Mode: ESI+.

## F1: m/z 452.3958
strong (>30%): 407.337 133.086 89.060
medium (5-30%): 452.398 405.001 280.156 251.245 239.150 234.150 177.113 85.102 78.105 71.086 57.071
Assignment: [M+NH4]+ of C24H50O6; a weak lead is CCCCCCCCCCCCCCOCCOCCOCCOCCOCCO or something close to it. Likely class: Organooxygen compounds. Estimated probability 0.69. Eluted at 9.6 min.
Chance of each structure for C24H50O6 [M+NH4]+: CCCCCCCCCCCCCCOCCOCCOCCOCCOCCO: 0.69 | none of these: 0.31
Peaks: m/z 57.071 C4H9+ | m/z 71.086 C5H11+ | m/z 85.102 C6H13+ | m/z 239.150 C10H23O6+ | m/z 407.337 C22H47O6+ (loss of C2H7N) | m/z 452.398 C24H54NO6+ (precursor)

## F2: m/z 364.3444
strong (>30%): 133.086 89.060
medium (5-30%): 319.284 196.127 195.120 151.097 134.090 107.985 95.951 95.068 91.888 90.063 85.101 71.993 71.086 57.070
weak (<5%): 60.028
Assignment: Ion C20H46NO4+, likely [M+NH4]+ of C20H42O4; structure open. Likely class: Organooxygen compounds. Estimated probability 0.89. Eluted at 9.6 min.
Chance of each structure for C20H42O4 [M+NH4]+: 2-[2-(2-tetradecoxyethoxy)ethoxy]ethanol, CCCCCCCCCCCCCCOCCOCCOCCO: 0.52 | none of these: 0.48
Peaks: m/z 57.070 C4H9+ | m/z 71.086 C5H11+ | m/z 85.101 C6H13+ | m/z 151.097 C6H15O4+ | m/z 319.284 C18H39O4+ (loss of C2H7N)

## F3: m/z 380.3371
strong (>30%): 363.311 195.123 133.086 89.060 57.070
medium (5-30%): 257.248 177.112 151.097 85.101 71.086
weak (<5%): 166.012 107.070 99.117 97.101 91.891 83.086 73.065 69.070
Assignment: [M+NH4]+ of C20H42O5; probably 3,6,9,12-Tetraoxatetracosan-1-ol, CCCCCCCCCCCCOCCOCCOCCOCCO or a near isomer. Likely class: Organooxygen compounds. Estimated probability 0.80. Eluted at 9.6 min.
Chance of each structure for C20H42O5 [M+NH4]+: 3,6,9,12-Tetraoxatetracosan-1-ol, CCCCCCCCCCCCOCCOCCOCCOCCO: 0.80 | 2-[2-[2-[2-(5-methylundecoxy)ethoxy]ethoxy]ethoxy]ethanol, CCCCCCC(C)CCCCOCCOCCOCCOCCO: 0.05 | none of these: 0.15
Peaks: m/z 57.070 C4H9+ | m/z 71.086 C5H11+ | m/z 73.065 C4H9O+ | m/z 85.101 C6H13+ | m/z 97.101 C7H13+ | m/z 107.070 C4H11O3+ | m/z 151.097 C6H15O4+ | m/z 195.123 C8H19O5+ (loss of C12H27N) | m/z 363.311 C20H43O5+ (loss of NH3)

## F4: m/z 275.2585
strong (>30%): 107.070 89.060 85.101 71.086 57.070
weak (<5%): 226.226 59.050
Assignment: [M+H]+ of C16H34O3; probably 2-(2-dodecoxyethoxy)ethanol, CCCCCCCCCCCCOCCOCCO or a near isomer. Likely class: Organooxygen compounds. Estimated probability 0.77. Eluted at 9.6 min.
Chance of each structure for C16H34O3 [M+H]+: 2-(2-dodecoxyethoxy)ethanol, CCCCCCCCCCCCOCCOCCO: 0.77 | none of these: 0.23
Peaks: m/z 57.070 C4H9+ | m/z 59.050 C3H7O+ | m/z 71.086 C5H11+ | m/z 85.101 C6H13+ (loss of C10H22O3) | m/z 107.070 C4H11O3+ (loss of C12H24)

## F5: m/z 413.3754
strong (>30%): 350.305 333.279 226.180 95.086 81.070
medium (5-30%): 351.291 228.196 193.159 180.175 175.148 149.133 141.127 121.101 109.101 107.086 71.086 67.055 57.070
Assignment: By mass alone: 149.133 C11H17+, 141.127 C9H17O+, 121.101 C9H13+, 109.101 C8H13+, 107.086 C8H11+, 95.086 C7H11+, 81.070 C6H9+, 71.086 C5H11+, 67.055 C5H7+, 57.070 C4H9+. Ranked ion formulas (unconfirmed): C24H49N2O3+ 0.14. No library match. Eluted at 9.7 min.

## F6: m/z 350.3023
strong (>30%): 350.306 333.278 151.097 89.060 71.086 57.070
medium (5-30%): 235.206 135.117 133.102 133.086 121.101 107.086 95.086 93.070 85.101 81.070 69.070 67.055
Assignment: By mass alone: 151.097 C6H15O4+, 135.117 C10H15+, 133.102 C10H13+, 133.086 C6H13O3+, 121.101 C9H13+, 107.086 C8H11+, 95.086 C7H11+, 93.070 C7H9+, 89.060 C4H9O2+, 85.101 C6H13+, 81.070 C6H9+, 71.086 C5H11+, 69.070 C5H9+, 67.055 C5H7+, 57.070 C4H9+. No formula scored well. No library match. Eluted at 9.7 min.

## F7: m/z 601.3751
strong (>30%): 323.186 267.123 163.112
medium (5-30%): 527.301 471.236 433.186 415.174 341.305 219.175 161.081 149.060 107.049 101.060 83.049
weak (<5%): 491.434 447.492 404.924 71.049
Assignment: Best ion formula, uncertain: C35H53O8+. Estimated probability 0.63. Eluted at 9.7 min.
Chance of each structure for C35H52O8 [M+H]+: CC(C)(C)c1cc(CCC(=O)OCC(CO)(CO)COC(=O)CCc2cc(C(C)(C)C)c(O)c(C(C)(C)C)c2)ccc1O (in silico): 0.16 | none of these: 0.84
Peaks: m/z 71.049 C4H7O+ | m/z 83.049 C5H7O+ | m/z 101.060 C5H9O2+ | m/z 107.049 C7H7O+ | m/z 149.060 C9H9O2+ | m/z 161.081 C7H13O4+ | m/z 163.112 C11H15O+ | m/z 219.175 C15H23O+ | m/z 267.123 C14H19O5+ | m/z 323.186 C18H27O5+ | m/z 341.305 C21H41O3+ | m/z 415.174 C23H27O7+ (loss of C12H26O) | m/z 433.186 C23H29O8+ (loss of C12H24) | m/z 527.301 C31H43O7+ (loss of C4H10O)

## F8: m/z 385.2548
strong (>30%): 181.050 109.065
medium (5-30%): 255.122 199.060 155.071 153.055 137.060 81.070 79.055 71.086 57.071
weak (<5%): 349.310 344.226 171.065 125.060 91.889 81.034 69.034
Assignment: By mass alone: 155.071 C8H11O3+, 153.055 C8H9O3+, 109.065 C7H9O+, 81.070 C6H9+, 79.055 C6H7+, 71.086 C5H11+. No formula scored well. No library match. Eluted at 9.7 min.

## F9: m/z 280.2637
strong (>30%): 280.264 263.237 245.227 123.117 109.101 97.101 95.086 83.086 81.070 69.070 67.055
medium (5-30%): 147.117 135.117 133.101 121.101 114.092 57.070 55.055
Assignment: Tentatively the lipid FA 18:2 amide (C18H33NO, [M+H]+). Estimated probability 0.66. Eluted at 9.7 min.
Peaks: m/z 55.055 C4H7+ | m/z 57.070 C4H9+ | m/z 67.055 C5H7+ | m/z 69.070 C5H9+ | m/z 81.070 C6H9+ (loss of C12H25NO) | m/z 83.086 C6H11+ (loss of C12H23NO) | m/z 95.086 C7H11+ (loss of C11H23NO) | m/z 97.101 C7H13+ (loss of C11H21NO) | m/z 109.101 C8H13+ (loss of C10H21NO) | m/z 114.092 C6H12NO+ (loss of C12H22) | m/z 121.101 C9H13+ (loss of C9H21NO) | m/z 123.117 C9H15+ (loss of C9H19NO) | m/z 133.101 C10H13+ (loss of C8H21NO) | m/z 135.117 C10H15+ (loss of C8H19NO) | m/z 147.117 C11H15+ (loss of C7H19NO) | m/z 245.227 C18H29+ (loss of H2O + NH3) | m/z 263.237 C18H31O+ (loss of NH3) | m/z 280.264 C18H34NO+ (precursor)

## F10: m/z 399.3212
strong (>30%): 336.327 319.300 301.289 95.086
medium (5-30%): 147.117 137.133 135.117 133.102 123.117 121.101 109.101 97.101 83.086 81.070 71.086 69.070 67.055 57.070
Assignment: By mass alone: 147.117 C11H15+, 137.133 C10H17+, 135.117 C10H15+, 133.102 C10H13+, 123.117 C9H15+, 121.101 C9H13+, 109.101 C8H13+, 97.101 C7H13+, 95.086 C7H11+, 83.086 C6H11+, 81.070 C6H9+, 71.086 C5H11+, 69.070 C5H9+, 67.055 C5H7+, 57.070 C4H9+. Ranked ion formulas (unconfirmed): C22H43N2O4+ 0.24. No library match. Eluted at 9.8 min.

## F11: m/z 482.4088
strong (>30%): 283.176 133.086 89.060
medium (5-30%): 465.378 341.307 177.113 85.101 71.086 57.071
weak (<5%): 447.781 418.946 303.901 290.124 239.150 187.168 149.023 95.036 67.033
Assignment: By mass alone: 133.086 C6H13O3+, 89.060 C4H9O2+, 85.101 C6H13+, 71.086 C5H11+. No formula scored well. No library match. Eluted at 9.8 min.

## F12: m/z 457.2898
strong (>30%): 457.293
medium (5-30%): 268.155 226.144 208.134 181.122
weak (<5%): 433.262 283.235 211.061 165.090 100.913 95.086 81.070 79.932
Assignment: By mass alone: 95.086 C7H11+, 81.070 C6H9+. No formula scored well. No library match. Eluted at 9.8 min.

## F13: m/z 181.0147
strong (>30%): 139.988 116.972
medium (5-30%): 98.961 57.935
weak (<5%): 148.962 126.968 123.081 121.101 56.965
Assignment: Reads as inorganic or metal-containing ion. Estimated probability 0.80. Eluted at 9.8 min.

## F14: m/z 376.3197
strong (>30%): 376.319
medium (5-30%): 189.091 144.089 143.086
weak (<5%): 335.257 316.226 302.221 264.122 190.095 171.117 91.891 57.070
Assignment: By mass alone: 171.117 C13H15+, 143.086 C11H11+, 57.070 C4H9+. No formula scored well. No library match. Eluted at 9.8 min.

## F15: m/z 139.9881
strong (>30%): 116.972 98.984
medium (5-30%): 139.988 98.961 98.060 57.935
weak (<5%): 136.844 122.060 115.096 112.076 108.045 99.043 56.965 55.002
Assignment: Reads as inorganic or metal-containing ion. Estimated probability 0.80. Eluted at 9.9 min.

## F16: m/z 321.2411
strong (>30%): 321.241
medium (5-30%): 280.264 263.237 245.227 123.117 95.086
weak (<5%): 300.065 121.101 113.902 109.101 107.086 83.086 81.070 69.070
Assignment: Ion C18H34NaO3+, likely [M+Na]+ of C18H34O3; structure open. Another ion of the same compound would help confirm this. Estimated probability 0.73. Eluted at 9.9 min.
Peaks: m/z 69.070 C5H9+ | m/z 81.070 C6H9+ | m/z 83.086 C6H11+ | m/z 95.086 C7H11+ | m/z 107.086 C8H11+ | m/z 109.101 C8H13+ | m/z 121.101 C9H13+ | m/z 123.117 C9H15+ (loss of C9H19NaO3) | m/z 245.227 C18H29+ (loss of H5NaO3) | m/z 263.237 C18H31O+ (loss of H3NaO2) | m/z 321.241 C18H34NaO3+ (precursor)

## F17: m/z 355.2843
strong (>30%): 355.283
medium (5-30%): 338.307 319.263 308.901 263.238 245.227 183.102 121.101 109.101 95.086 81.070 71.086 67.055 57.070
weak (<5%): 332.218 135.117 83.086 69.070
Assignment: Tentatively the lipid MG 18:2 (C21H38O4, [M+H]+). Estimated probability 0.52. Eluted at 9.9 min.
Peaks: m/z 57.070 C4H9+ | m/z 67.055 C5H7+ | m/z 69.070 C5H9+ | m/z 71.086 C5H11+ | m/z 81.070 C6H9+ | m/z 83.086 C6H11+ | m/z 95.086 C7H11+ | m/z 109.101 C8H13+ | m/z 121.101 C9H13+ | m/z 135.117 C10H15+ | m/z 183.102 C10H15O3+ (loss of C11H24O) | m/z 245.227 C18H29+ (loss of C3H10O4) | m/z 263.238 C18H31O+ (loss of C3H8O3) | m/z 319.263 C21H35O2+ (loss of 2 H2O) | m/z 355.283 C21H39O4+ (precursor)

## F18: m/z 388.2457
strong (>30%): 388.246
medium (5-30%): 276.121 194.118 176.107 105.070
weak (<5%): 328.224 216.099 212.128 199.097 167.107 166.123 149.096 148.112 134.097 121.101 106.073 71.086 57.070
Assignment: Best ion formula, uncertain: C21H35NNaO4+. Estimated probability 0.59. Eluted at 9.9 min.
Peaks: m/z 57.070 C4H9+ | m/z 71.086 C5H11+ | m/z 105.070 C8H9+ | m/z 121.101 C9H13+ | m/z 134.097 C9H12N+ | m/z 148.112 C10H14N+ | m/z 149.096 C10H13O+ | m/z 166.123 C10H16NO+ | m/z 167.107 C10H15O2+ | m/z 176.107 C11H14NO+ | m/z 194.118 C11H16NO2+ (loss of C10H19NaO2) | m/z 199.097 C10H15O4+ (loss of C11H20NNa) | m/z 212.128 C11H18NO3+ (loss of C10H17NaO) | m/z 216.099 C11H15NNaO2+ (loss of C10H20O2) | m/z 276.121 C13H19NNaO4+ (loss of C8H16) | m/z 388.246 C21H35NNaO4+ (precursor)

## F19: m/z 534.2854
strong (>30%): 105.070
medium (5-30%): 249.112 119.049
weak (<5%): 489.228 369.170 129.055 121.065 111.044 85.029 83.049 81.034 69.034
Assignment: Ranked ion formulas (unconfirmed): C32H40NO6+ 0.81. Under C32H40NO6+: assigned ions: 249.112 C14H17O4+, 119.049 C8H7O+, 105.070 C8H9+. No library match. Eluted at 9.9 min.

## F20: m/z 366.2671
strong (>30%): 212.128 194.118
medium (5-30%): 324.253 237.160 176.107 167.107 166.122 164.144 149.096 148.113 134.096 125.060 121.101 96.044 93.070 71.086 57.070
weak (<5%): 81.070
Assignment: By mass alone: 166.122 C10H16NO+, 164.144 C11H18N+, 149.096 C10H13O+, 148.113 C10H14N+, 134.096 C9H12N+, 125.060 C7H9O2+, 121.101 C9H13+, 96.044 C5H6NO+, 93.070 C7H9+, 71.086 C5H11+, 57.070 C4H9+. No formula scored well. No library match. Eluted at 9.9 min.

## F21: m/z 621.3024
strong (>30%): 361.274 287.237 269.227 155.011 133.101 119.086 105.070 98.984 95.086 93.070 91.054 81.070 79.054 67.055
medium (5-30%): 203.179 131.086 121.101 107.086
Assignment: Tentatively the lipid LPI 20:4 (C29H49O12P, [M+H]+). Estimated probability 0.64. Eluted at 9.9 min.
Peaks: m/z 67.055 C5H7+ | m/z 79.054 C6H7+ | m/z 81.070 C6H9+ | m/z 91.054 C7H7+ | m/z 93.070 C7H9+ | m/z 95.086 C7H11+ | m/z 98.984 H4O4P+ | m/z 105.070 C8H9+ | m/z 107.086 C8H11+ | m/z 119.086 C9H11+ | m/z 121.101 C9H13+ | m/z 131.086 C10H11+ | m/z 133.101 C10H13+ | m/z 155.011 C3H8O5P+ | m/z 203.179 C15H23+ | m/z 269.227 C20H29+ | m/z 287.237 C20H31O+ | m/z 361.274 C23H37O3+

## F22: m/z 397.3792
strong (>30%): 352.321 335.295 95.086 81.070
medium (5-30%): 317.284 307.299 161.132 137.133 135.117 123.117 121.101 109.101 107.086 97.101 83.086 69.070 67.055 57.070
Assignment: Best ion formula, uncertain: C24H49N2O2+. Another ion of the same compound would help confirm this. Estimated probability 0.88. Eluted at 9.9 min.
Peaks: m/z 57.070 C4H9+ | m/z 67.055 C5H7+ | m/z 69.070 C5H9+ | m/z 81.070 C6H9+ | m/z 83.086 C6H11+ | m/z 95.086 C7H11+ | m/z 97.101 C7H13+ | m/z 107.086 C8H11+ | m/z 109.101 C8H13+ | m/z 121.101 C9H13+ | m/z 123.117 C9H15+ | m/z 135.117 C10H15+ | m/z 137.133 C10H17+ | m/z 161.132 C12H17+ | m/z 307.299 C21H39O+ (loss of C3H10N2O) | m/z 352.321 C22H42NO2+ (loss of C2H7N)

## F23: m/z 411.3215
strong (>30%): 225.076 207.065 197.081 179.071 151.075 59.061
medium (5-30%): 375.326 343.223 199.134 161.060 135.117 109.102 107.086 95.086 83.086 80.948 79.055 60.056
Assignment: By mass alone: 135.117 C10H15+, 109.102 C8H13+, 107.086 C8H11+, 95.086 C7H11+, 83.086 C6H11+, 79.055 C6H7+, 59.061 C2H7N2+. No formula scored well. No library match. Eluted at 10.0 min.

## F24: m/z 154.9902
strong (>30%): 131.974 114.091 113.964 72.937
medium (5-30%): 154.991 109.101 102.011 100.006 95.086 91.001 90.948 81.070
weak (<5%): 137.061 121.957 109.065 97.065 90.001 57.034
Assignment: Likely iron adduct ion: FeC4H7N2O+. Estimated probability 0.96. Eluted at 10.0 min.

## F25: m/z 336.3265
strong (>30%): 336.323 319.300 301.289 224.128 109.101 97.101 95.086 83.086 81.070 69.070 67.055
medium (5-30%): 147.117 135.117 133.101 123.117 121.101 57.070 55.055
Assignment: The ion is C22H42NO+. Estimated probability 0.99. Eluted at 10.1 min.
Peaks: m/z 55.055 C4H7+ | m/z 57.070 C4H9+ | m/z 67.055 C5H7+ | m/z 69.070 C5H9+ | m/z 81.070 C6H9+ | m/z 83.086 C6H11+ | m/z 95.086 C7H11+ | m/z 97.101 C7H13+ | m/z 109.101 C8H13+ | m/z 121.101 C9H13+ | m/z 123.117 C9H15+ | m/z 133.101 C10H13+ | m/z 135.117 C10H15+ | m/z 147.117 C11H15+ (loss of C11H27NO) | m/z 301.289 C22H37+ (loss of H2O + NH3) | m/z 319.300 C22H39O+ (loss of NH3) | m/z 336.323 C22H42NO+ (precursor)

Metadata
Source: Mus musculus
Instrument: Q Exactive
Study design: Primary mouse neuronal cultures were fractionated by C18 reversed-phase chromatography and the collected fractions analysed by untargeted LC-MS/MS.
Method: Q Exactive, C18 reverse phase, ESI positive, data-dependent MS/MS
Extract: methanol-water (1:1), C18 fractions
Material: primary neuronal culture
Project: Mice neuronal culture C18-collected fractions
Tags: Mice neuronal cultures
Repository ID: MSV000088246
